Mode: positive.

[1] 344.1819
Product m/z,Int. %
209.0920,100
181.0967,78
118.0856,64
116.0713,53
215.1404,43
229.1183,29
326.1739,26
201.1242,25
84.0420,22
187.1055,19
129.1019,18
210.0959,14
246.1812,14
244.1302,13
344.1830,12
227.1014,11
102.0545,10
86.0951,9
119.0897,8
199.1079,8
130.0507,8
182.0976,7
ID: [M+H]+ of C15H25N3O6; a weak lead is Glu-Val-Pro, CC(C)C(NC(=O)C(N)CCC(=O)O)C(=O)N1CCCC1C(=O)O or something close to it. Estimated probability 0.68. Retention time: 0.5 min.
Possible structures for C15H25N3O6 [M+H]+ (probability): Glu-Val-Pro, CC(C)C(NC(=O)C(N)CCC(=O)O)C(=O)N1CCCC1C(=O)O (68%); other (32%)

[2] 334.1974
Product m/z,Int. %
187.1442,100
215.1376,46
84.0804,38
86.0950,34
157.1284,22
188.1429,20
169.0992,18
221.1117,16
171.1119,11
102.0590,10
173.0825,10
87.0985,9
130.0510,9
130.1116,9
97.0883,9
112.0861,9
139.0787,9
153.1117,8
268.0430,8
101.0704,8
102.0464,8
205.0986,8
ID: Likely formula C14H27N3O6 ([M+H]+, ion C14H28N3O6+). This scan alone may not settle the call. Estimated probability 0.93. Retention time: 0.6 min.

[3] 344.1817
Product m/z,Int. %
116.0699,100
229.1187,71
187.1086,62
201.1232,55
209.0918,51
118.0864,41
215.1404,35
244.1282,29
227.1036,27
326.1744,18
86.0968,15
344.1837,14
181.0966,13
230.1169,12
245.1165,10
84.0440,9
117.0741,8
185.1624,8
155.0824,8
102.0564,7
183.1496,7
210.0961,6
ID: [M+H]+ of C15H25N3O6; a weak lead is Glu-Val-Pro, CC(C)C(NC(=O)C(N)CCC(=O)O)C(=O)N1CCCC1C(=O)O or something close to it. Estimated probability 0.51. Retention time: 0.6 min.
Possible structures for C15H25N3O6 [M+H]+ (probability): Glu-Val-Pro, CC(C)C(NC(=O)C(N)CCC(=O)O)C(=O)N1CCCC1C(=O)O (36%); Val-Glu-Pro, CC(C)C(N)C(=O)NC(CCC(=O)O)C(=O)N1CCCC1C(=O)O (3%); other (61%)

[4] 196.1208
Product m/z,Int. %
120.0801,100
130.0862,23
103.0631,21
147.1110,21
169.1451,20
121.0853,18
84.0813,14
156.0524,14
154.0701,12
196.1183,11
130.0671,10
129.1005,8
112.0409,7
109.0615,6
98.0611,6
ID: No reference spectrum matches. Formula: undetermined. Retention time: 0.6 min.

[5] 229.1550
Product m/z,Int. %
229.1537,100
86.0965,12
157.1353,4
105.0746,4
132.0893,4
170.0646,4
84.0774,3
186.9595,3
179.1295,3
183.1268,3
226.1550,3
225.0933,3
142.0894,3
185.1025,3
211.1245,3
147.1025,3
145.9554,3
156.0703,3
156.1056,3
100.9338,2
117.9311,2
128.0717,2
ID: Ion formula probably C11H21N2O3+. This scan alone may not settle the call. Retention time: 0.6 min.

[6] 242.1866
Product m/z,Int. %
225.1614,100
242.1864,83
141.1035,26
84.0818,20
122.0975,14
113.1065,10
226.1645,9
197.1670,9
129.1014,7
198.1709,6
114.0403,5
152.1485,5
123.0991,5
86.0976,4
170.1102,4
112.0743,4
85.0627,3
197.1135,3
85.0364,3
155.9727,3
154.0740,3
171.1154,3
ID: Ion formula probably C12H24N3O2+. This scan alone may not settle the call. Retention time: 0.6 min.

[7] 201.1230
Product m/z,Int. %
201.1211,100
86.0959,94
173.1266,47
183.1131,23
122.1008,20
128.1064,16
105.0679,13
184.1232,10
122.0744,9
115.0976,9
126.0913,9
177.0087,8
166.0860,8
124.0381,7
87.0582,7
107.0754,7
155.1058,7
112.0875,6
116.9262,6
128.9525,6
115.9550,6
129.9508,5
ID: Likely formula C9H16N2O3 ([M+H]+, ion C9H17N2O3+). Estimated probability 0.72. Retention time: 0.6 min.
Possible structures for C9H16N2O3 [M+H]+ (probability): CC(C)CC1N=C(O)C(CO)N=C1O (35%); Cyclo-(Ile-Ser), CCC(C)C1NC(=O)C(CO)NC1=O (20%); 5,5-diethyl-3-(2-hydroxyethyl)imidazolidine-2,4-dione, CCC1(CC)NC(=O)N(CCO)C1=O (3%); other (42%)

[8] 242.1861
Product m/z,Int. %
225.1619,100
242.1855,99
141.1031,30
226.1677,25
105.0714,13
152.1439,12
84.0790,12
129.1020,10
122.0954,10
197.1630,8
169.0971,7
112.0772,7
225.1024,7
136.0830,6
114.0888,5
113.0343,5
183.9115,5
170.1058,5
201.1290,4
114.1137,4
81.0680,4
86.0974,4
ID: Ion formula probably C12H24N3O2+. This scan alone may not settle the call. Retention time: 0.7 min.

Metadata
Organism listed for the study: Homo sapiens
Acquired on: maXis
Study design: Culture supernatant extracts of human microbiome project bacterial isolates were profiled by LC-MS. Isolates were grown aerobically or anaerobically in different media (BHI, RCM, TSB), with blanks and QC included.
Material: culture supernatant
Strain: Staphylococcus aureus MRSA177
Medium: brain heart infusion broth
Setting: aerobic
Method: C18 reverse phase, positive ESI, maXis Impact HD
Extract: SPE, 100% methanol elution
Data set: HMP cultures full set
